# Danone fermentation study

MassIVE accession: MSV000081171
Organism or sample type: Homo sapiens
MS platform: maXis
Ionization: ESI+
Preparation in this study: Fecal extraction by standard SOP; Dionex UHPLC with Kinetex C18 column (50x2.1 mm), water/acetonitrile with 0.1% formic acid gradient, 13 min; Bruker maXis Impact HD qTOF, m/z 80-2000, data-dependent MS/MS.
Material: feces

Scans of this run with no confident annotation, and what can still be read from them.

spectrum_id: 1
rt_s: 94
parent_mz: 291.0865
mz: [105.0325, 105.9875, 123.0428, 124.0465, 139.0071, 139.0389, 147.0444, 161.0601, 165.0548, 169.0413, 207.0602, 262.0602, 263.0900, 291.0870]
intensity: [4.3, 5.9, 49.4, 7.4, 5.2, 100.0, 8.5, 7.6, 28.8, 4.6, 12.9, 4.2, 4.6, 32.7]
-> [M+H]+ of C15H14O6; best candidate, uncertain: epicatechin, Oc1cc(O)c2c(c1)OC(c1ccc(O)c(O)c1)C(O)C2. A better scan would help confirm this.
Possible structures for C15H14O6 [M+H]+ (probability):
epicatechin, Oc1cc(O)c2c(c1)OC(c1ccc(O)c(O)c1)C(O)C2 54%
2-(2,3-dihydroxyphenyl)-3,4-dihydro-2H-chromene-3,5,7-triol, Oc1cc(O)c2c(c1)OC(c1cccc(O)c1O)C(O)C2 6%
3`,4,4`,5,7-Pentahydroxyflavan, Oc1cc(O)c2c(c1)OC(c1ccc(O)c(O)c1)CC2O 4%
not listed 36%
Peak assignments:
m/z 105.0325 C7H5O+
m/z 139.0389 C7H7O3+
m/z 147.0444 C9H7O2+
m/z 161.0601 C10H9O2+
m/z 165.0548 C9H9O3+
m/z 263.0900 C14H15O5+
m/z 291.0870 C15H15O6+ precursor

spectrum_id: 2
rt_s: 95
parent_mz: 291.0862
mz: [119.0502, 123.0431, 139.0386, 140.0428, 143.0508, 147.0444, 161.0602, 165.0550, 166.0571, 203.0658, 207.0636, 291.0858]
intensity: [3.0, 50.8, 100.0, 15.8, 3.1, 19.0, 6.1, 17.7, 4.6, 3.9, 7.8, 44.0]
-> Tentatively epicatechin, Oc1cc(O)c2c(c1)OC(c1ccc(O)c(O)c1)C(O)C2 or a related isomer (C15H14O6, [M+H]+). A better scan would help confirm this.
Possible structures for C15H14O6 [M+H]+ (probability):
epicatechin, Oc1cc(O)c2c(c1)OC(c1ccc(O)c(O)c1)C(O)C2 32%
2-(2,3-dihydroxyphenyl)-3,4-dihydro-2H-chromene-3,5,7-triol, Oc1cc(O)c2c(c1)OC(c1cccc(O)c1O)C(O)C2 9%
2-(3,4-dihydroxyphenyl)-3,4-dihydro-2H-chromene-3,6,7-triol, Oc1ccc(C2Oc3cc(O)c(O)cc3CC2O)cc1O 3%
not listed 56%
Peak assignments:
m/z 123.0431 C7H7O2+
m/z 139.0386 C7H7O3+
m/z 147.0444 C9H7O2+
m/z 161.0602 C10H9O2+
m/z 165.0550 C9H9O3+
m/z 291.0858 C15H15O6+ precursor

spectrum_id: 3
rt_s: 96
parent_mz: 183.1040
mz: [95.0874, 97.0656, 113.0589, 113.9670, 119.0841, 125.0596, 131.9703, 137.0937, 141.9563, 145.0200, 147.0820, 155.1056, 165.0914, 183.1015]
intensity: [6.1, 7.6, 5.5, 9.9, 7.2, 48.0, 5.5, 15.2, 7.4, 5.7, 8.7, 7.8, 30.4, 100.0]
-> Neutral losses: 2 H2O to 147.0820. No confident formula. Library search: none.

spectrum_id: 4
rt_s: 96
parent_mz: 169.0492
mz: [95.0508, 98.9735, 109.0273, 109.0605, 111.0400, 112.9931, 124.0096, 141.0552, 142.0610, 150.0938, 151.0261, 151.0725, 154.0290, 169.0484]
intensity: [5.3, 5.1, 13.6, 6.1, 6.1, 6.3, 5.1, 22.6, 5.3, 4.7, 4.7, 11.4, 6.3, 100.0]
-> C8H9O4+; most likely C8H8O4 as [M+H]+. No structure assigned.

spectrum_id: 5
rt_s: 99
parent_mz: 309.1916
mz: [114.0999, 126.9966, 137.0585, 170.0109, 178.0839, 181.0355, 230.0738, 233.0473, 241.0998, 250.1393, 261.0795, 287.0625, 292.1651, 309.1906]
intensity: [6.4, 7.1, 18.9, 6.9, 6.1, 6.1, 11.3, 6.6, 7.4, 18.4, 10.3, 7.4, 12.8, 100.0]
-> Neutral losses: NH3 to 292.1651. No confident formula. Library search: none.

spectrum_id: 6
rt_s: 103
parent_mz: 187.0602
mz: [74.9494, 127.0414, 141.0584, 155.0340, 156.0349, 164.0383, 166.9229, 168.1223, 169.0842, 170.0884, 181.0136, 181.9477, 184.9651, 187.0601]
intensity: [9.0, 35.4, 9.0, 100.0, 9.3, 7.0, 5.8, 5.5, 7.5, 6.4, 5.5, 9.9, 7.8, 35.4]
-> C8H11O5+; most likely C8H10O5 as [M+H]+. No structure assigned. A better scan would help confirm this.
Possible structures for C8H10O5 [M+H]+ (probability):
5,6-dimethoxybenzene-1,2,4-triol, COc1c(O)cc(O)c(O)c1OC 7%
3,6-dimethoxybenzene-1,2,4-triol, COc1cc(O)c(OC)c(O)c1O (in silico) 7%
2,4-dimethoxybenzene-1,3,5-triol, COc1c(O)cc(O)c(OC)c1O 4%
4R-Talactone B, COC(=O)CC1=C(O)C(=O)OC1C 4%
not listed 78%
Peak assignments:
m/z 155.0340 C7H7O4+
m/z 187.0601 C8H11O5+ precursor

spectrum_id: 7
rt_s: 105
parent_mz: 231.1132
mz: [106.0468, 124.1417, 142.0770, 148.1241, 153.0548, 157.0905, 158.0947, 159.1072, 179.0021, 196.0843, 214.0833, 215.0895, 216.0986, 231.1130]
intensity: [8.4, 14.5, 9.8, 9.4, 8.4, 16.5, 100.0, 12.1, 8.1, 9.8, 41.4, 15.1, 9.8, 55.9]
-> Best ion formula, uncertain: C13H15N2O2+. Much of the strong signal is not assigned to this ion.

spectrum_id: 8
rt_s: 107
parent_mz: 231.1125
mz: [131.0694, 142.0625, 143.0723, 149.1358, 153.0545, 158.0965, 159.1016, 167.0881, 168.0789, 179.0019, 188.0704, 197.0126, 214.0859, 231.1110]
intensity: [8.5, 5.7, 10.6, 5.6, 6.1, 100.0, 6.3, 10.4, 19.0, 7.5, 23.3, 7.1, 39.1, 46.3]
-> C13H15N2O2+; most likely C13H14N2O2 as [M+H]+. No structure assigned.
Possible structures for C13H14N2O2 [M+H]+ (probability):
Tetrahydroharman-3-carboxylic acid, CC1NC(C(=O)O)Cc2c1[nH]c1ccccc21 20%
not listed 80%
Peak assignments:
m/z 143.0723 C10H9N+•
m/z 158.0965 C11H12N+
m/z 188.0704 C11H10NO2+
m/z 214.0859 C13H12NO2+
m/z 231.1110 C13H15N2O2+ precursor
